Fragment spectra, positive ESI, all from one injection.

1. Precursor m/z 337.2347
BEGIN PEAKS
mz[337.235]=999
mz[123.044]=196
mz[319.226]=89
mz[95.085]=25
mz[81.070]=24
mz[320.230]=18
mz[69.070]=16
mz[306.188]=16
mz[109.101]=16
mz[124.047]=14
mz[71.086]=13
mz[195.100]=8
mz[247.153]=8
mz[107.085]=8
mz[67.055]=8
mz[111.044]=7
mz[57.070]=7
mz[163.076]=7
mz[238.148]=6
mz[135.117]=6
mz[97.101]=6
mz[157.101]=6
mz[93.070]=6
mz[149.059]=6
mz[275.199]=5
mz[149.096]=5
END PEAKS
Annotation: Tentative formulas, best first: C20H33O4+, score 0.77; C18H34NaO4+, score 0.19. Under C20H33O4+: fragments: 319.226 C20H31O3+, 123.044 C7H7O2+, 109.101 C8H13+, 107.085 C8H11+, 95.085 C7H11+, 81.070 C6H9+, 71.086 C5H11+, 69.070 C5H9+. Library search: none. Retention 5.0 min.

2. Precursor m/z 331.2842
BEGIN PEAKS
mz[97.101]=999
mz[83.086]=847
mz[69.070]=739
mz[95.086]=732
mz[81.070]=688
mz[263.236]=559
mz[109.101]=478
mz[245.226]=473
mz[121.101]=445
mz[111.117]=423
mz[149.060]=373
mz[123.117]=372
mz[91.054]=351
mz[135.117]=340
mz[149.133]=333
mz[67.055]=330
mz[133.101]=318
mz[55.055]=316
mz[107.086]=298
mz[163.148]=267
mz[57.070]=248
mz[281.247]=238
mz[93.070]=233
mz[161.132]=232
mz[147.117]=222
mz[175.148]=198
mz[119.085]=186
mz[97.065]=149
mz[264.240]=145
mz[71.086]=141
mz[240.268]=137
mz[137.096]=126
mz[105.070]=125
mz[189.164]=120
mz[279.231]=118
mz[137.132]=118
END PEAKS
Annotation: Tentatively methyl 10,18-dihydroxyoctadecanoate, COC(=O)CCCCCCCCC(O)CCCCCCCCO or a related isomer (C19H38O4, [M+H]+). Likely class: Fatty Acyls. Estimated probability 0.51. Retention 5.1 min.
Fragment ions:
  m/z 281.247 C18H33O2+
  m/z 279.231 C18H31O2+
  m/z 263.236 C18H31O+
  m/z 245.226 C18H29+
  m/z 175.148 C13H19+
  m/z 163.148 C12H19+
  m/z 161.132 C12H17+
  m/z 149.133 C11H17+
  m/z 147.117 C11H15+
  m/z 137.132 C10H17+
  m/z 137.096 C9H13O+
  m/z 135.117 C10H15+
  m/z 133.101 C10H13+
  m/z 123.117 C9H15+
  m/z 121.101 C9H13+
  m/z 119.085 C9H11+
  m/z 111.117 C8H15+
  m/z 109.101 C8H13+
  m/z 107.086 C8H11+
  m/z 105.070 C8H9+
  m/z 97.101 C7H13+
  m/z 97.065 C6H9O+
  m/z 95.086 C7H11+
  m/z 93.070 C7H9+
  m/z 91.054 C7H7+
  m/z 83.086 C6H11+
  m/z 81.070 C6H9+
  m/z 71.086 C5H11+
  m/z 69.070 C5H9+
  m/z 67.055 C5H7+
  m/z 57.070 C4H9+
  m/z 55.055 C4H7+
Structure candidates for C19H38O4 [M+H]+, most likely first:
  methyl 9,18-dihydroxyoctadecanoate, COC(=O)CCCCCCCC(O)CCCCCCCCCO (0.18)
  methyl 10,18-dihydroxyoctadecanoate, COC(=O)CCCCCCCCC(O)CCCCCCCCO (0.16)
  methyl 9,10-dihydroxyoctadecanoate, CCCCCCCCC(O)C(O)CCCCCCCC(=O)OC (0.04)
  other (0.62)

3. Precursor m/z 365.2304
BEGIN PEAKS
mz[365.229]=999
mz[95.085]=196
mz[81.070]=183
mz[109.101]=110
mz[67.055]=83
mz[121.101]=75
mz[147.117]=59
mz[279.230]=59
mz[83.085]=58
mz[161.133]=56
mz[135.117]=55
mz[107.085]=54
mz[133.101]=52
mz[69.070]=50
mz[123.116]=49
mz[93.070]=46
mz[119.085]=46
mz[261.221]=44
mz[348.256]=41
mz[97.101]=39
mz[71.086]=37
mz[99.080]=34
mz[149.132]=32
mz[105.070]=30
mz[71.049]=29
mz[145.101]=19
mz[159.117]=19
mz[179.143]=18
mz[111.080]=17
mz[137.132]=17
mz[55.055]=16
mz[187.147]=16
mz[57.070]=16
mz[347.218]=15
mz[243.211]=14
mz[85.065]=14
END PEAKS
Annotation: Ion formula probably C19H34NaO5+. This ion alone may not settle the call. Estimated probability 0.76. Retention 5.1 min.
Fragment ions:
  m/z 365.229 C19H34NaO5+ precursor
  m/z 347.218 C19H32NaO4+
  m/z 279.230 C16H32NaO2+
  m/z 261.221 C18H29O+
  m/z 243.211 C18H27+
  m/z 187.147 C14H19+
  m/z 179.143 C12H19O+
  m/z 161.133 C12H17+
  m/z 159.117 C12H15+
  m/z 149.132 C11H17+
  m/z 147.117 C11H15+
  m/z 145.101 C11H13+
  m/z 137.132 C10H17+
  m/z 135.117 C10H15+
  m/z 133.101 C10H13+
  m/z 123.116 C9H15+
  m/z 121.101 C9H13+
  m/z 119.085 C9H11+
  m/z 111.080 C7H11O+
  m/z 109.101 C8H13+
  m/z 107.085 C8H11+
  m/z 105.070 C8H9+
  m/z 99.080 C6H11O+
  m/z 97.101 C7H13+
  m/z 95.085 C7H11+
  m/z 93.070 C7H9+
  m/z 85.065 C5H9O+
  m/z 83.085 C6H11+
  m/z 81.070 C6H9+
  m/z 71.086 C5H11+
  m/z 71.049 C4H7O+
  m/z 69.070 C5H9+
  m/z 67.055 C5H7+
  m/z 57.070 C4H9+
  m/z 55.055 C4H7+

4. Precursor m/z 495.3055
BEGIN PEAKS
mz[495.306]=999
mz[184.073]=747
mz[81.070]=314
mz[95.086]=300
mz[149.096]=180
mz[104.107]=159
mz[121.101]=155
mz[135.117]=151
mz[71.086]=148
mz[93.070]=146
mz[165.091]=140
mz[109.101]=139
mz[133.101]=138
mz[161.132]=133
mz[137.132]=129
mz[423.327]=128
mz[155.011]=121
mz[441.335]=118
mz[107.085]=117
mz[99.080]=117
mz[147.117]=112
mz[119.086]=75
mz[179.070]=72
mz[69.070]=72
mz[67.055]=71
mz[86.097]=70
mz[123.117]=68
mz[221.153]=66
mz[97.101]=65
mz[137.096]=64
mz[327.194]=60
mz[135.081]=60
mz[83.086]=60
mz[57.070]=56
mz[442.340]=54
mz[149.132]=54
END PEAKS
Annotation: Fragments with one fitting formula: 161.132 C12H17+, 149.132 C11H17+, 147.117 C11H15+, 137.132 C10H17+, 135.117 C10H15+, 135.081 C9H11O+, 133.101 C10H13+, 123.117 C9H15+, 121.101 C9H13+, 119.086 C9H11+, 109.101 C8H13+, 107.085 C8H11+, 104.107 C5H14NO+, 97.101 C7H13+, 95.086 C7H11+, 93.070 C7H9+, 86.097 C5H12N+, 83.086 C6H11+, 81.070 C6H9+, 71.086 C5H11+, 69.070 C5H9+, 67.055 C5H7+, 57.070 C4H9+. Commonly read as 104.107 (choline), though other structures fit. Tentative formulas, best first: C26H43N2O7+, score 0.24. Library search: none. Retention 5.1 min.

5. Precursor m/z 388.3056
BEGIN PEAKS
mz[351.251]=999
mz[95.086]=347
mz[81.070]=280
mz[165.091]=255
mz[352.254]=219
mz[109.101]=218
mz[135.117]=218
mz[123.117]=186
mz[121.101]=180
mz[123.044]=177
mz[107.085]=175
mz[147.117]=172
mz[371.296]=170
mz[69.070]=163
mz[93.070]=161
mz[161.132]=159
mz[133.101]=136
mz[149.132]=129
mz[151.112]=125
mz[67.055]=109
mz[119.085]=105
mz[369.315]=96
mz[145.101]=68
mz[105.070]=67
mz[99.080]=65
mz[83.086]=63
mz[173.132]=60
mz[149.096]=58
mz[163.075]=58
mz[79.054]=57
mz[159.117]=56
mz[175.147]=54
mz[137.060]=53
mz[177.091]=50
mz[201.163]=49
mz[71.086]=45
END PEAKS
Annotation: Ion formula probably C21H42NO5+. This ion alone may not settle the call. Estimated probability 0.69. Retention 5.1 min.
Fragment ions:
  m/z 201.163 C15H21+
  m/z 177.091 C11H13O2+
  m/z 175.147 C13H19+
  m/z 173.132 C13H17+
  m/z 165.091 C10H13O2+
  m/z 163.075 C10H11O2+
  m/z 161.132 C12H17+
  m/z 159.117 C12H15+
  m/z 151.112 C10H15O+
  m/z 149.132 C11H17+
  m/z 149.096 C10H13O+
  m/z 147.117 C11H15+
  m/z 145.101 C11H13+
  m/z 137.060 C8H9O2+
  m/z 135.117 C10H15+
  m/z 133.101 C10H13+
  m/z 123.117 C9H15+
  m/z 123.044 C7H7O2+
  m/z 121.101 C9H13+
  m/z 119.085 C9H11+
  m/z 109.101 C8H13+
  m/z 107.085 C8H11+
  m/z 105.070 C8H9+
  m/z 99.080 C6H11O+
  m/z 95.086 C7H11+
  m/z 93.070 C7H9+
  m/z 83.086 C6H11+
  m/z 81.070 C6H9+
  m/z 79.054 C6H7+
  m/z 71.086 C5H11+
  m/z 69.070 C5H9+
  m/z 67.055 C5H7+

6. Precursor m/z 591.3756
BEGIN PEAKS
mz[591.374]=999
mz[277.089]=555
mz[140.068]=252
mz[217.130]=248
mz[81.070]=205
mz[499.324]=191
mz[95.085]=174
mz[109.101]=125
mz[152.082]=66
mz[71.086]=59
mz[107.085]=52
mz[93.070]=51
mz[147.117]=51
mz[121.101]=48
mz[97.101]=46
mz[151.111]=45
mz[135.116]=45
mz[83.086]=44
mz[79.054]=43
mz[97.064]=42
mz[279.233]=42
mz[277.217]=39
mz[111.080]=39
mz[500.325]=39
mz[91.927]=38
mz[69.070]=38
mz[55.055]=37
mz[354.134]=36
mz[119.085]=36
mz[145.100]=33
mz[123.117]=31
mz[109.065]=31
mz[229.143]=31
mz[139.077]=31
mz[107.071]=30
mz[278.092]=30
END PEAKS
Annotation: Fragments with one fitting formula: 147.117 C11H15+, 135.116 C10H15+, 123.117 C9H15+, 121.101 C9H13+, 119.085 C9H11+, 109.101 C8H13+, 107.085 C8H11+, 107.071 C4H11O3+, 97.101 C7H13+, 95.085 C7H11+, 93.070 C7H9+, 83.086 C6H11+, 81.070 C6H9+, 79.054 C6H7+, 71.086 C5H11+, 69.070 C5H9+, 55.055 C4H7+. No formula scored well. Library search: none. Retention 5.1 min.

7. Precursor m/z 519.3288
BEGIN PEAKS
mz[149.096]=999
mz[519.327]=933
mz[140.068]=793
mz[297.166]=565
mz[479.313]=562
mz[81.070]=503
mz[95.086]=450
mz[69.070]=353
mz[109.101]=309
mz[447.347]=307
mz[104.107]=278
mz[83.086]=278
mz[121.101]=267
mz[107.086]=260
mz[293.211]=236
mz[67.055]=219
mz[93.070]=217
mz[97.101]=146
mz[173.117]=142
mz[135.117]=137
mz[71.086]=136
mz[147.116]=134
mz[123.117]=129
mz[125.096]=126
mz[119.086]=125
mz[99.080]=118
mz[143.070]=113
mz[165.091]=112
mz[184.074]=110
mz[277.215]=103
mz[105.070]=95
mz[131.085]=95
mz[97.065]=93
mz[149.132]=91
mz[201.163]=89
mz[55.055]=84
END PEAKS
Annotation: Fragments with one fitting formula: 149.132 C11H17+, 149.096 C10H13O+, 147.116 C11H15+, 135.117 C10H15+, 131.085 C10H11+, 123.117 C9H15+, 121.101 C9H13+, 119.086 C9H11+, 109.101 C8H13+, 107.086 C8H11+, 105.070 C8H9+, 104.107 C5H14NO+, 97.101 C7H13+, 95.086 C7H11+, 93.070 C7H9+, 83.086 C6H11+, 81.070 C6H9+, 71.086 C5H11+, 69.070 C5H9+, 67.055 C5H7+, 55.055 C4H7+. Commonly read as 104.107 (choline), though other structures fit. No formula scored well. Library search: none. Retention 5.1 min.

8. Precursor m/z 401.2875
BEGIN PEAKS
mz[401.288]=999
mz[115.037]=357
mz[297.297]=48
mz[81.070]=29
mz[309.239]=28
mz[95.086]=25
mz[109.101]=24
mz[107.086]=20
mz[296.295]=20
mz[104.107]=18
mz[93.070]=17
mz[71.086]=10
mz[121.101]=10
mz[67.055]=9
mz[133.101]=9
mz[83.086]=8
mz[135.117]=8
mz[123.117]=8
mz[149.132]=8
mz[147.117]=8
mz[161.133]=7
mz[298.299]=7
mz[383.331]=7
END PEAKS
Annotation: Ion C20H42NaO6+, likely [M+Na]+ of C20H42O6; structure open. Estimated probability 0.70. Retention 5.1 min.
Fragment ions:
  m/z 401.288 C20H42NaO6+ precursor
  m/z 309.239 C17H34NaO3+
  m/z 115.037 C3H8NaO3+
  m/z 109.101 C8H13+
  m/z 107.086 C8H11+
  m/z 95.086 C7H11+
  m/z 93.070 C7H9+
  m/z 81.070 C6H9+

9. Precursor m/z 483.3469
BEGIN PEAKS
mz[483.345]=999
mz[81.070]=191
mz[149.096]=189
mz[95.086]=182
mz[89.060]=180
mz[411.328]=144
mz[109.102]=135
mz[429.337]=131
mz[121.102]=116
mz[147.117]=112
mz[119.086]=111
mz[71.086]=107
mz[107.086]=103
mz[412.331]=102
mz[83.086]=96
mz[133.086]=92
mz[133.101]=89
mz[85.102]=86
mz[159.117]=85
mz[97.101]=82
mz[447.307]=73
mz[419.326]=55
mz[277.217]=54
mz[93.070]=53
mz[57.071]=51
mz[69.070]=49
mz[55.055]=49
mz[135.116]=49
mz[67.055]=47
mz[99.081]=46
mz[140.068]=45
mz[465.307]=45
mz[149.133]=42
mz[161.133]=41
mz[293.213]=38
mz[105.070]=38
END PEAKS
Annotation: Fragments with one fitting formula: 161.133 C12H17+, 159.117 C12H15+, 149.133 C11H17+, 147.117 C11H15+, 135.116 C10H15+, 133.101 C10H13+, 121.102 C9H13+, 119.086 C9H11+, 109.102 C8H13+, 107.086 C8H11+, 105.070 C8H9+, 99.081 C6H11O+, 97.101 C7H13+, 95.086 C7H11+, 93.070 C7H9+, 89.060 C4H9O2+, 85.102 C6H13+, 83.086 C6H11+, 81.070 C6H9+, 71.086 C5H11+, 69.070 C5H9+, 67.055 C5H7+, 57.071 C4H9+, 55.055 C4H7+. Commonly read as 89.060 (polyethylene glycol unit), though other structures fit. No formula scored well. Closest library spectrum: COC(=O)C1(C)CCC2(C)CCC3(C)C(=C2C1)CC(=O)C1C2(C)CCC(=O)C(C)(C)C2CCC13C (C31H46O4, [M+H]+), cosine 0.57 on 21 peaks; too weak to name it. Retention 5.1 min.

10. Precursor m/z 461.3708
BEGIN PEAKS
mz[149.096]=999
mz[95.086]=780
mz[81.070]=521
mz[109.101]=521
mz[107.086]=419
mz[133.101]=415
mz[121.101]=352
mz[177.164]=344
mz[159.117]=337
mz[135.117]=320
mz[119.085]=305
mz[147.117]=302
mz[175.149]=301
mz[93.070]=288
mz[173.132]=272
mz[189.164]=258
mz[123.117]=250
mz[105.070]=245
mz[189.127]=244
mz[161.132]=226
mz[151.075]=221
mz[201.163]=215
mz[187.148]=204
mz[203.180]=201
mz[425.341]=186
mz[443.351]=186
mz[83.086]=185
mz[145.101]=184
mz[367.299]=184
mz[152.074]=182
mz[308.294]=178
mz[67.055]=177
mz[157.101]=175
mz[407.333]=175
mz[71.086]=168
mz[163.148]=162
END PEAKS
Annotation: Fragments with one fitting formula: 173.132 C13H17+, 163.148 C12H19+, 161.132 C12H17+, 159.117 C12H15+, 157.101 C12H13+, 147.117 C11H15+, 145.101 C11H13+, 135.117 C10H15+, 133.101 C10H13+, 123.117 C9H15+, 121.101 C9H13+, 119.085 C9H11+, 109.101 C8H13+, 107.086 C8H11+, 105.070 C8H9+, 95.086 C7H11+, 93.070 C7H9+, 83.086 C6H11+, 81.070 C6H9+, 71.086 C5H11+, 67.055 C5H7+. Tentative formulas, best first: C28H49N2O3+, score 0.24. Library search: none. Retention 5.1 min.

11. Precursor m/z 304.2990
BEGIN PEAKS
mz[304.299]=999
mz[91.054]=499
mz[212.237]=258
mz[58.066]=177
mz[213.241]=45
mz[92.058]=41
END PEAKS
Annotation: Likely Benzododecinium, CCCCCCCCCCCC[N+](C)(C)Cc1ccccc1 or a close isomer (C21H38N, [M]+). Likely class: Benzene and substituted derivatives. Estimated probability 0.82. Retention 5.1 min.
Fragment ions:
  m/z 304.299 C21H38N+ precursor
  m/z 212.237 C14H30N+
  m/z 91.054 C7H7+
  m/z 58.066 C3H8N+
Structure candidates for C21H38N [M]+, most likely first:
  Benzododecinium, CCCCCCCCCCCC[N+](C)(C)Cc1ccccc1 (0.82)
  other (0.18)

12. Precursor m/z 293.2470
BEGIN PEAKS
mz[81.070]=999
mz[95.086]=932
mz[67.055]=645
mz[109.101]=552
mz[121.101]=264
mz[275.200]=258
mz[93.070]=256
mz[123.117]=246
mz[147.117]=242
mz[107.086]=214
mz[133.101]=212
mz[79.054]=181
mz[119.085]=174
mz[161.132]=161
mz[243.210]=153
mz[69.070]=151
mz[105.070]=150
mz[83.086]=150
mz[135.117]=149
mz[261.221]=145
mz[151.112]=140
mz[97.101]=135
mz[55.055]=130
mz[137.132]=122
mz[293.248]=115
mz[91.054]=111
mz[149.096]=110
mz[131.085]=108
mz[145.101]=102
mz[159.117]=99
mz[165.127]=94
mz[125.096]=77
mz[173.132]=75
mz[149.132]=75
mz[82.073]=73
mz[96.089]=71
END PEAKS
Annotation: Tentatively the lipid FA 18:3 methyl ester (C19H32O2, [M+H]+). Estimated probability 0.58. Retention 5.1 min.
Fragment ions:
  m/z 293.248 C19H33O2+ precursor
  m/z 261.221 C18H29O+
  m/z 243.210 C18H27+
  m/z 165.127 C11H17O+
  m/z 161.132 C12H17+
  m/z 159.117 C12H15+
  m/z 151.112 C10H15O+
  m/z 149.132 C11H17+
  m/z 149.096 C10H13O+
  m/z 147.117 C11H15+
  m/z 145.101 C11H13+
  m/z 137.132 C10H17+
  m/z 135.117 C10H15+
  m/z 133.101 C10H13+
  m/z 131.085 C10H11+
  m/z 125.096 C8H13O+
  m/z 123.117 C9H15+
  m/z 121.101 C9H13+
  m/z 119.085 C9H11+
  m/z 109.101 C8H13+
  m/z 107.086 C8H11+
  m/z 105.070 C8H9+
  m/z 97.101 C7H13+
  m/z 95.086 C7H11+
  m/z 93.070 C7H9+
  m/z 91.054 C7H7+
  m/z 83.086 C6H11+
  m/z 81.070 C6H9+
  m/z 79.054 C6H7+
  m/z 69.070 C5H9+
  m/z 67.055 C5H7+
  m/z 55.055 C4H7+

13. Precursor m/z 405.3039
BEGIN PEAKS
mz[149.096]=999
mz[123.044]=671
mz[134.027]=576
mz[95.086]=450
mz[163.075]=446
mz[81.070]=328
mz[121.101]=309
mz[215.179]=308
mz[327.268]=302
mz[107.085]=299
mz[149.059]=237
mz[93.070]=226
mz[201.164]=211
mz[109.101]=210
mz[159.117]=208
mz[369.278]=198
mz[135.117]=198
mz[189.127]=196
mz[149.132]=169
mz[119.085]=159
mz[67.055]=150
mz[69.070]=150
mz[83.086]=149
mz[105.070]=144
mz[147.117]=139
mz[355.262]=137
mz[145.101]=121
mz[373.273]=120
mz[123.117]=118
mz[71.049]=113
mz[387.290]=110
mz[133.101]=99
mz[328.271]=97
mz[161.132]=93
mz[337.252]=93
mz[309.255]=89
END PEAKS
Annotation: Fragments with one fitting formula: 161.132 C12H17+, 159.117 C12H15+, 149.132 C11H17+, 147.117 C11H15+, 145.101 C11H13+, 135.117 C10H15+, 133.101 C10H13+, 123.117 C9H15+, 121.101 C9H13+, 119.085 C9H11+, 109.101 C8H13+, 107.085 C8H11+, 105.070 C8H9+, 95.086 C7H11+, 93.070 C7H9+, 83.086 C6H11+, 81.070 C6H9+, 71.049 C4H7O+, 69.070 C5H9+, 67.055 C5H7+. No formula scored well. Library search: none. Retention 5.1 min.

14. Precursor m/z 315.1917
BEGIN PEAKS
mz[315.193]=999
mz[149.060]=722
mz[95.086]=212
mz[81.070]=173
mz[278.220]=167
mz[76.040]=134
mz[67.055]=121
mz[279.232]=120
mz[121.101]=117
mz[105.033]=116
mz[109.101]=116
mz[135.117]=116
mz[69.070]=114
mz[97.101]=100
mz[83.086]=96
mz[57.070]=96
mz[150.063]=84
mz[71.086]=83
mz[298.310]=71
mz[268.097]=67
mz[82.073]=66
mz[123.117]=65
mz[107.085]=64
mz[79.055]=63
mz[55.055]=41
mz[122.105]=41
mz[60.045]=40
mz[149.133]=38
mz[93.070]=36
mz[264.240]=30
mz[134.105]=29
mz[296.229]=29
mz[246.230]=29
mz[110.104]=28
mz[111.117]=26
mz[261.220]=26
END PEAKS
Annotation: Ion formula probably C18H28NaO3+. A better scan would help confirm this. Estimated probability 0.71. Retention 5.2 min.
Fragment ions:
  m/z 315.193 C18H28NaO3+ precursor
  m/z 149.133 C11H17+
  m/z 149.060 C9H9O2+
  m/z 135.117 C10H15+
  m/z 123.117 C9H15+
  m/z 121.101 C9H13+
  m/z 109.101 C8H13+
  m/z 107.085 C8H11+
  m/z 105.033 C7H5O+
  m/z 97.101 C7H13+
  m/z 95.086 C7H11+
  m/z 93.070 C7H9+
  m/z 83.086 C6H11+
  m/z 81.070 C6H9+
  m/z 79.055 C6H7+
  m/z 71.086 C5H11+
  m/z 69.070 C5H9+
  m/z 67.055 C5H7+
  m/z 57.070 C4H9+
  m/z 55.055 C4H7+

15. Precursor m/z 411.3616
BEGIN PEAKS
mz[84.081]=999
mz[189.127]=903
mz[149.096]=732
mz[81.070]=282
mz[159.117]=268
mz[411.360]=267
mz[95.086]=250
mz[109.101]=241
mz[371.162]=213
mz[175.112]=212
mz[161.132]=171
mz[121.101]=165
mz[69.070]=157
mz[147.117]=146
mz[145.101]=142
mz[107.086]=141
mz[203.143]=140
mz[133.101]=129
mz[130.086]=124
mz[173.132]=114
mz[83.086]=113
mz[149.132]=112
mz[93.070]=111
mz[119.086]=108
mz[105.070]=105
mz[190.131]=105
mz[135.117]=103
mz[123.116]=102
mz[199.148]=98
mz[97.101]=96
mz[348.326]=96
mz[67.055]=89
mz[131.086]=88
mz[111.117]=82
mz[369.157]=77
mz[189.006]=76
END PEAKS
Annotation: Fragments with one fitting formula: 173.132 C13H17+, 161.132 C12H17+, 159.117 C12H15+, 149.132 C11H17+, 147.117 C11H15+, 145.101 C11H13+, 135.117 C10H15+, 133.101 C10H13+, 131.086 C10H11+, 123.116 C9H15+, 121.101 C9H13+, 119.086 C9H11+, 111.117 C8H15+, 109.101 C8H13+, 107.086 C8H11+, 105.070 C8H9+, 97.101 C7H13+, 95.086 C7H11+, 93.070 C7H9+, 84.081 C5H10N+, 83.086 C6H11+, 81.070 C6H9+, 69.070 C5H9+, 67.055 C5H7+. Commonly read as 84.081 (lysine or pipecolate immonium), though other structures fit. No formula scored well. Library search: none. Retention 5.2 min.

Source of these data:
Sample origin: Mus musculus
Mass spectrometer: Q Exactive
Strain: C57BL/6N
Material: feces
Method: C18 UHPLC, Q Exactive, positive mode
Study: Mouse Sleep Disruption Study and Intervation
